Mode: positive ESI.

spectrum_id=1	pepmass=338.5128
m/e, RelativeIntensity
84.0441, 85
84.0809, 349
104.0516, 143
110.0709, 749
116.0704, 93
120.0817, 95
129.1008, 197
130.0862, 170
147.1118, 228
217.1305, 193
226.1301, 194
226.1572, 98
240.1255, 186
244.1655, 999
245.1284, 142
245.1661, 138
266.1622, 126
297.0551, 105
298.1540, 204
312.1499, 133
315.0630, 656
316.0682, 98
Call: Fragments with one fitting formula: 120.0817 C8H10N+, 116.0704 C5H10NO2+, 84.0809 C5H10N+, 84.0441 C4H6NO+. Formula: undetermined. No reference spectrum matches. Eluted at 81 s.

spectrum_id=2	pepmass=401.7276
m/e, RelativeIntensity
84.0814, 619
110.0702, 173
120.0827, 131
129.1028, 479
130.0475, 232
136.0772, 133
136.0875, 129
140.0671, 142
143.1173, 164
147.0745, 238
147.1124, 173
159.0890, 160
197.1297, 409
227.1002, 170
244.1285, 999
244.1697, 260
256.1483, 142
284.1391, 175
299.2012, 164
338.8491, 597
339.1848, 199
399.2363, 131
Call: Fragments with one fitting formula: 129.1028 C6H13N2O+, 84.0814 C5H10N+. Formula: undetermined. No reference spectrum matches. Eluted at 81 s.

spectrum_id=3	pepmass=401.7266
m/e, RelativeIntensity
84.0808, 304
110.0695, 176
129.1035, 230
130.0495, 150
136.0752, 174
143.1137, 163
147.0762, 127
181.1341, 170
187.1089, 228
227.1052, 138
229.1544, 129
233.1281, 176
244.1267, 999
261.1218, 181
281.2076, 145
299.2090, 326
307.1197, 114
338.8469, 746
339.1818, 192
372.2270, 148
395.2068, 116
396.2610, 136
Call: Fragments with one fitting formula: 130.0495 C5H8NO3+, 84.0808 C5H10N+. Formula: undetermined. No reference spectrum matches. Eluted at 82 s.

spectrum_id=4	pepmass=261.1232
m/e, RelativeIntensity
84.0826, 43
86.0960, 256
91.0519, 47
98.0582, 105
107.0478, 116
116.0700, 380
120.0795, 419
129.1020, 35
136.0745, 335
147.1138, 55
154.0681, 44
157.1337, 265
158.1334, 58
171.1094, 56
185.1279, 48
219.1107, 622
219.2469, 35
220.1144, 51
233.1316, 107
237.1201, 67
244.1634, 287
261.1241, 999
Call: Likely cyclo(tyrosyl-prolyl), O=C1NC(Cc2ccc(O)cc2)C(=O)N2CCCC12 or a close isomer (C14H16N2O3, [M+H]+). Likely class: Carboxylic acids and derivatives. Eluted at 83 s.
Chance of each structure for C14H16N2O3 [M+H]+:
  0.80 cyclo(tyrosyl-prolyl), O=C1NC(Cc2ccc(O)cc2)C(=O)N2CCCC12
  0.07 O=C1NC2CCCN(C2=O)C1Cc1ccc(O)cc1
  0.13 not listed
Peak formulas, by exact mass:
  261.1241 = precursor
  219.1107 = C12H15N2O2+ (C2H2O lost)
  136.0745 = C8H10NO+
  129.1020 = C6H13N2O+
  120.0795 = C8H10N+
  116.0700 = C5H10NO2+
  107.0478 = C7H7O+
  86.0960 = C5H12N+

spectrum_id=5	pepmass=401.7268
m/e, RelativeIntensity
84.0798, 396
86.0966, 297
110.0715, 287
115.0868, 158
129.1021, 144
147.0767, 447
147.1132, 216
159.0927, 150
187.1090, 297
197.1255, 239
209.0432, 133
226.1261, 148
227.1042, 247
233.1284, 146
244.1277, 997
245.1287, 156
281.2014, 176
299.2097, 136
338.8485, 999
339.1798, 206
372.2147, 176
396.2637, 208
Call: Fragments with one fitting formula: 115.0868 C5H11N2O+, 86.0966 C5H12N+, 84.0798 C5H10N+. Formula: undetermined. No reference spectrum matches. Eluted at 83 s.

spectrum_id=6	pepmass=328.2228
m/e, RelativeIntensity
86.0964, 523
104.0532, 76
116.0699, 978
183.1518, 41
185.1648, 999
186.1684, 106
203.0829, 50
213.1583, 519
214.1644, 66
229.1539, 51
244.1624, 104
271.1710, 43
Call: Tentatively Leu-Val-Pro, CC(C)CC(N)C(=O)NC(C(=O)N1CCCC1C(=O)O)C(C)C or a related isomer (C16H29N3O4, [M+H]+). Likely class: Carboxylic acids and derivatives. Eluted at 84 s.
Chance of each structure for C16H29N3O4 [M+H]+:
  0.10 Ile-Val-Pro, CCC(C)C(N)C(=O)NC(C(=O)N1CCCC1C(=O)O)C(C)C
  0.08 Val-Ile-Pro, CCC(C)C(NC(=O)C(N)C(C)C)C(=O)N1CCCC1C(=O)O
  0.06 Leu-Val-Pro, CC(C)CC(N)C(=O)NC(C(=O)N1CCCC1C(=O)O)C(C)C
  0.04 Val-Leu-Pro, CC(C)CC(NC(=O)C(N)C(C)C)C(=O)N1CCCC1C(=O)O
  0.72 not listed
Peak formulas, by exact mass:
  229.1539 = C11H21N2O3+ (C5H9NO lost)
  213.1583 = C11H21N2O2+
  185.1648 = C10H21N2O+
  116.0699 = C5H10NO2+
  86.0964 = C5H12N+

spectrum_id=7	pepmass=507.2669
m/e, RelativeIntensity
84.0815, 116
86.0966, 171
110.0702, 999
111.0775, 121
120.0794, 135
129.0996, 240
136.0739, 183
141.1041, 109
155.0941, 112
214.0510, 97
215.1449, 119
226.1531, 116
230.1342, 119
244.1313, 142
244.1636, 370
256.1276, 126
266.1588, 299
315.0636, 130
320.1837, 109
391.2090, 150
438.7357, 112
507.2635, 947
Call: Fragments with one fitting formula: 86.0966 C5H12N+, 84.0815 C5H10N+. Formula: undetermined. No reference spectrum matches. Eluted at 84 s.

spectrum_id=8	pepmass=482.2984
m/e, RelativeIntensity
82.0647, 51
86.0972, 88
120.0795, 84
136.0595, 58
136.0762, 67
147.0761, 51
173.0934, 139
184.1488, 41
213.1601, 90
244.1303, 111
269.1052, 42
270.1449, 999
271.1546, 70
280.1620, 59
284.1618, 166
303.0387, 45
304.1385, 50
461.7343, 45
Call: Fragments with one fitting formula: 136.0762 C8H10NO+, 86.0972 C5H12N+, 82.0647 C5H8N+. Formula: undetermined. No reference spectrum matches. Eluted at 84 s.

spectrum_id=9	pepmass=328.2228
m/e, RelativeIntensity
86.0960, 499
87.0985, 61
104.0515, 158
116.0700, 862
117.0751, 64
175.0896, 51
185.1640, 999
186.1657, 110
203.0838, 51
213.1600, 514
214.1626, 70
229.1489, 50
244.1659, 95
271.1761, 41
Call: Tentatively Leu-Val-Pro, CC(C)CC(N)C(=O)NC(C(=O)N1CCCC1C(=O)O)C(C)C or a related isomer (C16H29N3O4, [M+H]+). Likely class: Carboxylic acids and derivatives. Eluted at 85 s.
Chance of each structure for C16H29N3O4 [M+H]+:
  0.10 Ile-Val-Pro, CCC(C)C(N)C(=O)NC(C(=O)N1CCCC1C(=O)O)C(C)C
  0.08 Val-Ile-Pro, CCC(C)C(NC(=O)C(N)C(C)C)C(=O)N1CCCC1C(=O)O
  0.06 Leu-Val-Pro, CC(C)CC(N)C(=O)NC(C(=O)N1CCCC1C(=O)O)C(C)C
  0.04 Val-Leu-Pro, CC(C)CC(NC(=O)C(N)C(C)C)C(=O)N1CCCC1C(=O)O
  0.72 not listed
Peak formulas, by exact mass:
  244.1659 = C11H22N3O3+ (C5H8O lost)
  213.1600 = C11H21N2O2+
  185.1640 = C10H21N2O+
  116.0700 = C5H10NO2+
  86.0960 = C5H12N+

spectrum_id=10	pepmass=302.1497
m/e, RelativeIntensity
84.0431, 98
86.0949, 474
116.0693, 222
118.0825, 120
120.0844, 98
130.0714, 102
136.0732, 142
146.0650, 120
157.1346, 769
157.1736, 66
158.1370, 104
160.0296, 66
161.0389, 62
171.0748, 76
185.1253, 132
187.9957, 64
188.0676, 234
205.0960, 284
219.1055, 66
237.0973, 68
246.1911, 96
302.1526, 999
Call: Fragments with one fitting formula: 116.0693 C5H10NO2+, 86.0949 C5H12N+. Formula: undetermined. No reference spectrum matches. Eluted at 85 s.

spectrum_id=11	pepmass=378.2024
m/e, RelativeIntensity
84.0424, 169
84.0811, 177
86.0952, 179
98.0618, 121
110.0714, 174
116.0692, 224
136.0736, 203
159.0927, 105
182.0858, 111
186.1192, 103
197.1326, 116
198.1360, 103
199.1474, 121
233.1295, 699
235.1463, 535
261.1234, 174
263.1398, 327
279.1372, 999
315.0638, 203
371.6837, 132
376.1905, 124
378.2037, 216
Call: Ion C19H28N3O5+, likely [M+H]+ of C19H27N3O5; structure open. This scan alone may not settle the call. Eluted at 85 s.
Chance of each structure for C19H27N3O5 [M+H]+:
  0.24 Val-Tyr-Pro, CC(C)C(N)C(=O)NC(Cc1ccc(O)cc1)C(=O)N1CCCC1C(=O)O
  0.17 Tyr-Val-Pro, CC(C)C(NC(=O)C(N)Cc1ccc(O)cc1)C(=O)N1CCCC1C(=O)O
  0.03 Tyr-Pro-Val, CC(C)C(NC(=O)C1CCCN1C(=O)C(N)Cc1ccc(O)cc1)C(=O)O
  0.56 not listed
Peak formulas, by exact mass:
  378.2037 = precursor
  279.1372 = C17H17N3O+•
  263.1398 = C14H19N2O3+
  261.1234 = C14H17N2O3+
  235.1463 = C18H19+
  233.1295 = C13H17N2O2+
  199.1474 = C15H19+
  197.1326 = C15H17+
  116.0692 = C5H10NO2+
  110.0714 = C5H8N3+
  86.0952 = C5H12N+
  84.0811 = C5H10N+

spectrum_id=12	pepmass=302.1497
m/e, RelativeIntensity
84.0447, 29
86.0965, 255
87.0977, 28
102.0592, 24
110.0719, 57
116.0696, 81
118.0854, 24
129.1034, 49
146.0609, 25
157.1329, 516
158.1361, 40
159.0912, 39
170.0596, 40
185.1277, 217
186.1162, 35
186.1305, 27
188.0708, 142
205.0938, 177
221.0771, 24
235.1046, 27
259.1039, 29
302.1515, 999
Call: Composition C16H20N3O3+; not identified further. Eluted at 86 s.

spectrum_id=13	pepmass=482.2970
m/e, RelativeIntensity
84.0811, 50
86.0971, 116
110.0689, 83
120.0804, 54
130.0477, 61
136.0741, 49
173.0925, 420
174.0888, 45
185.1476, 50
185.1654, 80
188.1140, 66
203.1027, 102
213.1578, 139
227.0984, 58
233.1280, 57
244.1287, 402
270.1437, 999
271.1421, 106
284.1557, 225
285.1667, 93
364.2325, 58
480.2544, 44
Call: Fragments with one fitting formula: 120.0804 C8H10N+, 86.0971 C5H12N+, 84.0811 C5H10N+. Formula: undetermined. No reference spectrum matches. Eluted at 87 s.

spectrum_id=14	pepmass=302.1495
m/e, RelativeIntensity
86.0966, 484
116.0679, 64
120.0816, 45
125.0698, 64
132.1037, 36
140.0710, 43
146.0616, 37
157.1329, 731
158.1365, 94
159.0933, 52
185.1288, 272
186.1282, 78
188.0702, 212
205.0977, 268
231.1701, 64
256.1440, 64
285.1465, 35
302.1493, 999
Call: Ion C16H20N3O3+, likely [M+H]+ of C16H19N3O3; structure open. Eluted at 87 s.

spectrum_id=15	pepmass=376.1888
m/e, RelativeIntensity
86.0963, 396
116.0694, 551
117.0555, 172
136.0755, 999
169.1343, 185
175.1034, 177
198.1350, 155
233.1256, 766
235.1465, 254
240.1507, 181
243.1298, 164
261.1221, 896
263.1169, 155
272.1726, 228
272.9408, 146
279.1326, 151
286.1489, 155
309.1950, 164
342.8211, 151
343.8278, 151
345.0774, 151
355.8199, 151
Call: Fragments with one fitting formula: 169.1343 C9H17N2O+, 116.0694 C5H10NO2+, 86.0963 C5H12N+. Formula: undetermined. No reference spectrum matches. Eluted at 88 s.

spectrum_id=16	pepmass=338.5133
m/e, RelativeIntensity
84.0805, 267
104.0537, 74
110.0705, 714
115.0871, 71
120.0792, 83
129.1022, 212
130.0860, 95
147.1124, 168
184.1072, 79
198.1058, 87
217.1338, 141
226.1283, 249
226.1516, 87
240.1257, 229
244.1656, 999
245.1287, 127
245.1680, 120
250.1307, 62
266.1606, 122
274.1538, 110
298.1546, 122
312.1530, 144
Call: Fragments with one fitting formula: 115.0871 C5H11N2O+, 84.0805 C5H10N+. Formula: undetermined. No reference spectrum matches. Eluted at 89 s.

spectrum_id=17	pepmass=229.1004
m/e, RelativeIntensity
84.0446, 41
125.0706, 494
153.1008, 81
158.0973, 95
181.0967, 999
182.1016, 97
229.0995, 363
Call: Tentatively cyclo(methionylpropyl), CSCCC1NC(=O)C2CCCN2C1=O or a related isomer (C10H16N2O2S, [M+H]+). Eluted at 89 s.
Chance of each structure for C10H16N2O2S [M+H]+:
  0.58 cyclo(methionylpropyl), CSCCC1NC(=O)C2CCCN2C1=O
  0.42 not listed
Peak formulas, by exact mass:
  229.0995 = precursor
  181.0967 = C9H13N2O2+ (CH4S lost)
  153.1008 = C8H13N2O+ (C2H4OS lost)
  125.0706 = C6H9N2O+
  84.0446 = C4H6NO+

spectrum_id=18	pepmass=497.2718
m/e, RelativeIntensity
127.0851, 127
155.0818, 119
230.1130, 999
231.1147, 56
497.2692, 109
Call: Tentatively CCC(C)C(NC(=O)C1CCCN1C(=O)CN)C(=O)N1CCCC1C(=O)NC(CC(N)=O)C(=O)O or a related isomer (C22H36N6O7, [M+H]+). Likely class: Polypeptides. Eluted at 90 s.
Chance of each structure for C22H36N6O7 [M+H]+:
  0.30 CCC(C)C(NC(=O)C1CCCN1C(=O)CN)C(=O)N1CCCC1C(=O)NC(CC(N)=O)C(=O)O
  0.10 CC(C)CC(NC(=O)C1CCCN1C(=O)CN)C(=O)N1CCCC1C(=O)NC(CC(N)=O)C(=O)O (in silico)
  0.60 not listed
Peak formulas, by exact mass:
  230.1130 = C9H16N3O4+
  155.0818 = C7H11N2O2+

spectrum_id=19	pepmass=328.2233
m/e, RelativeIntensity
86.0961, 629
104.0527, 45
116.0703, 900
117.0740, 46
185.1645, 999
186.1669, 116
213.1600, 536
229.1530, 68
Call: Tentatively Leu-Val-Pro, CC(C)CC(N)C(=O)NC(C(=O)N1CCCC1C(=O)O)C(C)C or a related isomer (C16H29N3O4, [M+H]+). Likely class: Carboxylic acids and derivatives. Eluted at 90 s.
Chance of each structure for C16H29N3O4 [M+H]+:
  0.10 Ile-Val-Pro, CCC(C)C(N)C(=O)NC(C(=O)N1CCCC1C(=O)O)C(C)C
  0.08 Val-Ile-Pro, CCC(C)C(NC(=O)C(N)C(C)C)C(=O)N1CCCC1C(=O)O
  0.06 Leu-Val-Pro, CC(C)CC(N)C(=O)NC(C(=O)N1CCCC1C(=O)O)C(C)C
  0.04 Val-Leu-Pro, CC(C)CC(NC(=O)C(N)C(C)C)C(=O)N1CCCC1C(=O)O
  0.72 not listed
Peak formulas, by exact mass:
  229.1530 = C11H21N2O3+ (C5H9NO lost)
  213.1600 = C11H21N2O2+
  185.1645 = C10H21N2O+
  116.0703 = C5H10NO2+
  86.0961 = C5H12N+

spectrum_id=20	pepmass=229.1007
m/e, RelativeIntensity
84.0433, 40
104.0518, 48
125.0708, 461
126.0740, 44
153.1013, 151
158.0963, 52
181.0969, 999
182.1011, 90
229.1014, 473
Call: Tentatively cyclo(methionylpropyl), CSCCC1NC(=O)C2CCCN2C1=O or a related isomer (C10H16N2O2S, [M+H]+). Eluted at 90 s.
Chance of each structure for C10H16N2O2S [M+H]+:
  0.60 cyclo(methionylpropyl), CSCCC1NC(=O)C2CCCN2C1=O
  0.40 not listed
Peak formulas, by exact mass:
  229.1014 = precursor
  181.0969 = C9H13N2O2+ (CH4S lost)
  153.1013 = C8H13N2O+ (C2H4OS lost)
  125.0708 = C6H9N2O+
  104.0518 = C4H10NS+
  84.0433 = C4H6NO+

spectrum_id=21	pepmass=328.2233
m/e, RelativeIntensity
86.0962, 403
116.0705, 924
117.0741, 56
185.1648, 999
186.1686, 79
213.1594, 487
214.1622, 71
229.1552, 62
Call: Tentatively Leu-Val-Pro, CC(C)CC(N)C(=O)NC(C(=O)N1CCCC1C(=O)O)C(C)C or a related isomer (C16H29N3O4, [M+H]+). Likely class: Carboxylic acids and derivatives. Eluted at 91 s.
Chance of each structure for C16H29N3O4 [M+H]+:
  0.10 Ile-Val-Pro, CCC(C)C(N)C(=O)NC(C(=O)N1CCCC1C(=O)O)C(C)C
  0.08 Val-Ile-Pro, CCC(C)C(NC(=O)C(N)C(C)C)C(=O)N1CCCC1C(=O)O
  0.06 Leu-Val-Pro, CC(C)CC(N)C(=O)NC(C(=O)N1CCCC1C(=O)O)C(C)C
  0.04 Val-Leu-Pro, CC(C)CC(NC(=O)C(N)C(C)C)C(=O)N1CCCC1C(=O)O
  0.72 not listed
Peak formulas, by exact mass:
  229.1552 = C11H21N2O3+ (C5H9NO lost)
  213.1594 = C11H21N2O2+
  185.1648 = C10H21N2O+
  116.0705 = C5H10NO2+
  86.0962 = C5H12N+

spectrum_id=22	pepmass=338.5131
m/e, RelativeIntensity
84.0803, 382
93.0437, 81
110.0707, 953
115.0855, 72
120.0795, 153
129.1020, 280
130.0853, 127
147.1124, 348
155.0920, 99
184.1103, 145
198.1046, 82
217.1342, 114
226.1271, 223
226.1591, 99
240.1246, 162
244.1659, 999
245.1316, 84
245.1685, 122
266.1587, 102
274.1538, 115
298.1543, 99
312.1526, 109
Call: Fragments with one fitting formula: 115.0855 C5H11N2O+, 84.0803 C5H10N+. Formula: undetermined. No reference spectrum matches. Eluted at 91 s.

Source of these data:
Species named by the depositors: Homo sapiens
Acquired on: maXis
Strain: Peptoniphilus lacrimalis DNF00528
Method: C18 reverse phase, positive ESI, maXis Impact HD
Material: culture supernatant
Medium: tryptic soy broth
Extract: SPE, 100% methanol elution
Setting: anaerobic
Dataset: HMP cultures full set
